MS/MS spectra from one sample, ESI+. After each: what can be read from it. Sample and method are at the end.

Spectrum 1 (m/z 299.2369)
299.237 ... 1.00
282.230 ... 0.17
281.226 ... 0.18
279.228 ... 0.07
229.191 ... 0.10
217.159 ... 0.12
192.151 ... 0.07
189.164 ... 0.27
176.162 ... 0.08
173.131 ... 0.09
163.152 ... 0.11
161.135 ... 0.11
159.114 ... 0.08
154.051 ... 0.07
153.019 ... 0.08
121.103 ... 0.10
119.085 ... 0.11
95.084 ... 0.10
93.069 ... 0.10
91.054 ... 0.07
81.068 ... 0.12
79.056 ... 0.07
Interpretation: Composition C21H31O+; not identified further. tR 5.1 min.

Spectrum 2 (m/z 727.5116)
414.272 ... 0.11
413.267 ... 0.43
338.239 ... 0.22
337.236 ... 1.00 [C18H34NaO4+]
337.190 ... 0.04
335.223 ... 0.05
Interpretation: Tentative composition C42H72NaO8+. (p = 0.65). tR 5.2 min.

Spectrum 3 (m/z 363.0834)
363.083 ... 1.00 [C17H19N2O3S2+ (precursor)]
354.712 ... 0.03
318.082 ... 0.06
317.078 ... 0.12 [C16H17N2OS2+ loss of CH2O2]
302.048 ... 0.05
300.307 ... 0.03
286.689 ... 0.03
278.063 ... 0.05 [C17H12NOS+ loss of H7NO2S]
274.108 ... 0.05
273.104 ... 0.12
271.210 ... 0.03
267.069 ... 0.06
266.067 ... 0.36 [C13H16NOS2+ loss of C4H3NO2]
224.029 ... 0.07 [C14H8OS+•]
217.040 ... 0.03
208.092 ... 0.03
195.984 ... 0.03
193.878 ... 0.04
183.123 ... 0.02
164.050 ... 0.03
109.066 ... 0.03
89.058 ... 0.03
Interpretation: Tentative composition C17H19N2O3S2+. (p = 0.55). tR 5.3 min.

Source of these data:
Source: Homo sapiens
Mass spectrometer: maXis
Study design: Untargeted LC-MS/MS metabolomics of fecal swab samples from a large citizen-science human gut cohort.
Clinical group: unhealthy (not otherwise specified)
Material: feces
Extract: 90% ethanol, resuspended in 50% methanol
Data set: AmericanGut3K dataset
Keywords: Fecal
MassIVE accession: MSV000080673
